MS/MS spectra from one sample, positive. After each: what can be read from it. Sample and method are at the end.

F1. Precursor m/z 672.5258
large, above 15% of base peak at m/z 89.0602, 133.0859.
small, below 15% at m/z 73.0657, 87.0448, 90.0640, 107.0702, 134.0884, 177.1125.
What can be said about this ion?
Likely formula C34H70O11 ([M+NH4]+, ion C34H74NO11+). Likely class: Organooxygen compounds. (p = 0.89). It comes off at 18.4 min.
Peaks:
m/z 177.1125 C8H17O4+
m/z 133.0859 C6H13O3+
m/z 89.0602 C4H9O2+
m/z 87.0448 C4H7O2+
Possible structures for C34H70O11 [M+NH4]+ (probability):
CCCCCCCCCCCCCCOCCOCCOCCOCCOCCOCCOCCOCCOCCOCCO (28%)
CCCCCCCCCCCCC(C)OCCOCCOCCOCCOCCOCCOCCOCCOCCOCCO (in silico) (5%)
not listed (67%)

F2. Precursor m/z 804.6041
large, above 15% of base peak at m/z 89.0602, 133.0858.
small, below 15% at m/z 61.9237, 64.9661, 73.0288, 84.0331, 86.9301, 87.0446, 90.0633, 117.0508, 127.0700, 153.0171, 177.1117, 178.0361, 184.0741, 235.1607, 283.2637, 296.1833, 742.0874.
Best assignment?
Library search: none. No formula scored well. By mass alone: 133.0858 C6H13O3+, 89.0602 C4H9O2+, 87.0446 C4H7O2+. Commonly read as 133.0858 (polyethylene glycol unit), 89.0602 (polyethylene glycol unit), though other structures fit. It comes off at 18.4 min.

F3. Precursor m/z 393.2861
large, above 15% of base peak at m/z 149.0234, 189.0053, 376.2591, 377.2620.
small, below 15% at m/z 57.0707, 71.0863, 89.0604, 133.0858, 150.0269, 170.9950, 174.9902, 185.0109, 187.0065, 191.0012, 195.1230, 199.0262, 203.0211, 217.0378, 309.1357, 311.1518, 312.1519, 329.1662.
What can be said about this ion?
Ion formula probably C21H37N4O3+. It comes off at 18.4 min.

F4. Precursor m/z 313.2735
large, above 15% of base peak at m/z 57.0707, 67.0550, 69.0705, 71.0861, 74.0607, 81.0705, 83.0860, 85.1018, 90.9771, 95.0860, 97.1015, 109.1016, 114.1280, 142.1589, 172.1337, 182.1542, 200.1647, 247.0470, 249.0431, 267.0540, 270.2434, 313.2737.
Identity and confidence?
Ion formula probably C19H37O3+. It comes off at 18.5 min.

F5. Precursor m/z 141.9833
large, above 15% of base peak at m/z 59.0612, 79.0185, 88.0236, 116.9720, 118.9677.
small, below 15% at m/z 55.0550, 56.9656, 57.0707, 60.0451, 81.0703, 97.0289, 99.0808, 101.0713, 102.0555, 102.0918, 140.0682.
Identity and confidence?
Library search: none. No formula scored well. By mass alone: 79.0185 C5H3O+. It comes off at 18.5 min.

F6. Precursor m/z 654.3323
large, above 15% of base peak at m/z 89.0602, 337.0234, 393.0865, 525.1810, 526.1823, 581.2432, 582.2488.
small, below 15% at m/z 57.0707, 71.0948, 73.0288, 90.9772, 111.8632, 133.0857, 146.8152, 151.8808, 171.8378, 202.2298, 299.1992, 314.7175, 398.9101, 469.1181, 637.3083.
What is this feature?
Likely formula C33H50O8P2 ([M+NH4]+, ion C33H54NO8P2+). (p = 0.72). It comes off at 18.5 min.
Peaks:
m/z 637.3083 C33H51O8P2+ (NH3 lost)
m/z 581.2432 C29H43O8P2+ (C4H11N lost)
m/z 525.1810 C25H35O8P2+ (C8H19N lost)
m/z 469.1181 C21H27O8P2+ (C12H27N lost)
m/z 393.0865 C15H23O8P2+
m/z 337.0234 C11H15O8P2+
m/z 299.1992 C13H32O5P+
m/z 57.0707 C4H9+
Possible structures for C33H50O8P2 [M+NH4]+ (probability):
CC(C)(C)c1ccc(OP2(=O)OCC3(CO2)COP(=O)(Oc2ccc(C(C)(C)C)cc2C(C)(C)C)OC3)c(C(C)(C)C)c1 (46%)
not listed (54%)

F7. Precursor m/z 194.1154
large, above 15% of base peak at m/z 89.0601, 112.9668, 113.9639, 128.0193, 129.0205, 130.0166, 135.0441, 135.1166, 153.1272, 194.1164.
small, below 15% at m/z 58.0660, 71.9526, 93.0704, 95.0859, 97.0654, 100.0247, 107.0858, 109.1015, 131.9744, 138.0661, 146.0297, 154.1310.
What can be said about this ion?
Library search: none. No formula scored well. By mass alone: 138.0661 C6H8N3O+, 109.1015 C8H13+, 97.0654 C6H9O+, 95.0859 C7H11+, 89.0601 C4H9O2+. Commonly read as 89.0601 (polyethylene glycol unit), though other structures fit. It comes off at 18.5 min.

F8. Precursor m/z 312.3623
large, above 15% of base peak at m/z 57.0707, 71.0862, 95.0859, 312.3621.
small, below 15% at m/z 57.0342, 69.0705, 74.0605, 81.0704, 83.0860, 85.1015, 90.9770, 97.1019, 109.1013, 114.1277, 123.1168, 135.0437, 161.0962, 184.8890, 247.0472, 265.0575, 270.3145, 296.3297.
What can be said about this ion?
Ion formula probably C21H46N+. This spectrum alone may not be enough to confirm it. It comes off at 18.6 min.

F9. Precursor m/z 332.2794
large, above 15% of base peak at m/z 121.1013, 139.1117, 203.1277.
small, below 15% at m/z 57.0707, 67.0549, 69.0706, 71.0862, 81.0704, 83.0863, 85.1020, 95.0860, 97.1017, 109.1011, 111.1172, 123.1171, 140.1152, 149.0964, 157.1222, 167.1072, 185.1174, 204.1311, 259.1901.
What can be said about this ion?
Likely Dibutyl sebacate, CCCCOC(=O)CCCCCCCCC(=O)OCCCC (C18H34O4, [M+NH4]+). Likely class: Fatty Acyls. (p = 0.74). It comes off at 18.6 min.
Peaks:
m/z 259.1901 C14H27O4+ (C4H11N lost)
m/z 203.1277 C10H19O4+ (C8H19N lost)
m/z 167.1072 C10H15O2+ (C8H23NO2 lost)
m/z 157.1222 C9H17O2+ (C9H21NO2 lost)
m/z 149.0964 C10H13O+ (C8H25NO3 lost)
m/z 139.1117 C9H15O+ (C9H23NO3 lost)
m/z 123.1171 C9H15+
m/z 121.1013 C9H13+
m/z 111.1172 C8H15+
m/z 109.1011 C8H13+
m/z 95.0860 C7H11+
m/z 83.0863 C6H11+
m/z 81.0704 C6H9+
m/z 71.0862 C5H11+
m/z 69.0706 C5H9+
m/z 57.0707 C4H9+
Possible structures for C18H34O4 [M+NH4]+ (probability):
Dibutyl sebacate, CCCCOC(=O)CCCCCCCCC(=O)OCCCC (74%)
1-O-butyl 10-O-(2-methylpropyl) decanedioate, CCCCOC(=O)CCCCCCCCC(=O)OCC(C)C (3%)
not listed (23%)

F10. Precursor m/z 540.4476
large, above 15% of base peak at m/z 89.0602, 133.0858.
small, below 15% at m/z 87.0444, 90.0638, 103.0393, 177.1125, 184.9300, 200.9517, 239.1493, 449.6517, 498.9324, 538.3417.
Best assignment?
Tentatively CCCCCCCCCCCCCCOCCOCCOCCOCCOCCOCCOCCO or a related isomer (C28H58O8, [M+NH4]+). Likely class: Organooxygen compounds. (p = 0.57). It comes off at 18.6 min.
Peaks:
m/z 103.0393 C4H7O3+
m/z 87.0444 C4H7O2+
Possible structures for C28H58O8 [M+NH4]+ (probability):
CCCCCCCCCCCCCCOCCOCCOCCOCCOCCOCCOCCO (57%)
not listed (43%)

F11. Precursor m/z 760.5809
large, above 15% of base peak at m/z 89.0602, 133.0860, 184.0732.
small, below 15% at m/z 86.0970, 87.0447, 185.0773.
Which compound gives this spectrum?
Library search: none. No formula scored well. By mass alone: 133.0860 C6H13O3+, 89.0602 C4H9O2+, 86.0970 C5H12N+. Commonly read as 133.0860 (polyethylene glycol unit), 89.0602 (polyethylene glycol unit), though other structures fit. It comes off at 18.6 min.

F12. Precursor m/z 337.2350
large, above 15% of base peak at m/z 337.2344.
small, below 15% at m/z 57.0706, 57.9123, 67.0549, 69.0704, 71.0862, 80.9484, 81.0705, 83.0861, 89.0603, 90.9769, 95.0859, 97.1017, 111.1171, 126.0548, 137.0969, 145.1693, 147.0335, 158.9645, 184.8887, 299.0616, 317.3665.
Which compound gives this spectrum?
Composition C18H34NaO4+; not identified further. This ion alone may not settle the call. It comes off at 18.7 min.

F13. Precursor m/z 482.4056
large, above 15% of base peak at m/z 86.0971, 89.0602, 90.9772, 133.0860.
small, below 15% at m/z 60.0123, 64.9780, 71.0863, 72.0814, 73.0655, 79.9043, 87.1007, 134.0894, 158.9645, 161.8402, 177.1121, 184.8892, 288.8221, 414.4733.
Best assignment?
Composition C25H56NO7+; not identified further. Likely class: Organooxygen compounds. This scan alone may not settle the call. (p = 0.97). It comes off at 18.7 min.
Peaks:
m/z 73.0655 C4H9O+
m/z 71.0863 C5H11+

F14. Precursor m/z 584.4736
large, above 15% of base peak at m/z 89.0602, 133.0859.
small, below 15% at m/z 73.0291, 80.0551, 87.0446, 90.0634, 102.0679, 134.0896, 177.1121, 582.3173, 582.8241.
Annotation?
Tentatively CCCCCCCCCCCCCCOCCOCCOCCOCCOCCOCCOCCOCCO or a related isomer (C30H62O9, [M+NH4]+). Likely class: Organooxygen compounds. (p = 0.57). It comes off at 18.7 min.
Peaks:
m/z 177.1121 C8H17O4+
m/z 133.0859 C6H13O3+
m/z 89.0602 C4H9O2+
m/z 87.0446 C4H7O2+
m/z 73.0291 C3H5O2+
Possible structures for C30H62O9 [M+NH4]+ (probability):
CCCCCCCCCCCCCCOCCOCCOCCOCCOCCOCCOCCOCCO (57%)
not listed (43%)

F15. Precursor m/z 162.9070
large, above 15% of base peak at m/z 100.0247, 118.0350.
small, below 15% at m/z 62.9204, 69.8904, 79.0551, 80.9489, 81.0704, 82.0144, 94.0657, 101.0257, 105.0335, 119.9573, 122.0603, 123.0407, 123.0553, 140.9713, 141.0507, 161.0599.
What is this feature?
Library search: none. No formula scored well. It comes off at 18.7 min.

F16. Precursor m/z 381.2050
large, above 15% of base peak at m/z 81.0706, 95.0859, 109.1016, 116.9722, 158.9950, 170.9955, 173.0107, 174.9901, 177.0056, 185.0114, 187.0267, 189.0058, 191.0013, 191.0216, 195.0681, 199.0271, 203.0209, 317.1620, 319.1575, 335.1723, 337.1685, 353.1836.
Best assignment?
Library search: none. No formula scored well. By mass alone: 109.1016 C8H13+, 95.0859 C7H11+. It comes off at 18.8 min.

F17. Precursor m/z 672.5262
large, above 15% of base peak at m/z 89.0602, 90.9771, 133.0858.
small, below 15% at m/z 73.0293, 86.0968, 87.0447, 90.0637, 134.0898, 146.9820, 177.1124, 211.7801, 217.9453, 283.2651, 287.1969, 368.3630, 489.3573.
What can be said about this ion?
Tentatively CCCCCCCCCCCCCCOCCOCCOCCOCCOCCOCCOCCOCCOCCOCCO or a related isomer (C34H70O11, [M+NH4]+). Likely class: Organooxygen compounds. (p = 0.64). It comes off at 18.8 min.
Peaks:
m/z 177.1124 C8H17O4+
m/z 133.0858 C6H13O3+
m/z 89.0602 C4H9O2+
m/z 87.0447 C4H7O2+
Possible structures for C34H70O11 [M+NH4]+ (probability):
CCCCCCCCCCCCCCOCCOCCOCCOCCOCCOCCOCCOCCOCCOCCO (64%)
not listed (36%)

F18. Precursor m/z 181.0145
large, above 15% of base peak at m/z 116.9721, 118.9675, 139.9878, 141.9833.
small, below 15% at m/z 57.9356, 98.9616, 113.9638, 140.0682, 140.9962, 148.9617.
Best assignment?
Likely inorganic or metal-containing ion. (p = 0.80). It comes off at 18.8 min.

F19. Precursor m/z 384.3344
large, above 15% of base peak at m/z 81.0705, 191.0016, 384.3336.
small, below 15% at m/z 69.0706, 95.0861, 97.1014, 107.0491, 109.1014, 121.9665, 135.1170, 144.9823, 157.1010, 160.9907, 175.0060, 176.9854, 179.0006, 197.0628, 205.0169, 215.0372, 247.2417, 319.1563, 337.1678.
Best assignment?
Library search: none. No formula scored well. By mass alone: 135.1170 C10H15+, 109.1014 C8H13+, 107.0491 C7H7O+, 97.1014 C7H13+, 95.0861 C7H11+, 81.0705 C6H9+. It comes off at 18.8 min.

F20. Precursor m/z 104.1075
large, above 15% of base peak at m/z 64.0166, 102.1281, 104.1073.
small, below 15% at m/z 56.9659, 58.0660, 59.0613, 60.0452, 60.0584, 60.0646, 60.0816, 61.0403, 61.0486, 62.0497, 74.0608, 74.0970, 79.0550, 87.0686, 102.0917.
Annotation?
Ion formula probably C5H14NO+. This spectrum alone may not be enough to confirm it. It comes off at 18.8 min.

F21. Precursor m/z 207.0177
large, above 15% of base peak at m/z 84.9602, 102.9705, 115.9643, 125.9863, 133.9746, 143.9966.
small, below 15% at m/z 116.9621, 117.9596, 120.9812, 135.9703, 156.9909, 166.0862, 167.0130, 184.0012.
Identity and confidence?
Likely inorganic or metal-containing ion. (p = 0.80). It comes off at 18.8 min.

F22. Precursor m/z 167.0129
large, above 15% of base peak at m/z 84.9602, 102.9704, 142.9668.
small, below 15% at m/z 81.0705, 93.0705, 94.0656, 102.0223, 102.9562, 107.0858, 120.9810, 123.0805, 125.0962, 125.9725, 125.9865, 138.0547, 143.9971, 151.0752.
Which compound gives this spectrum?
Likely inorganic or metal-containing ion. (p = 0.80). It comes off at 18.8 min.

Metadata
Species: Streptomyces nojiriensis
Instrument: Q Exactive HF
Study design: Test upload of LC-MS data from Streptomyces nojiriensis, strain JCM3382, with three runs that appear to be replicates.
This injection: strain: JCM3382
Title: Test upload 20210730 test Data set
Keywords: none
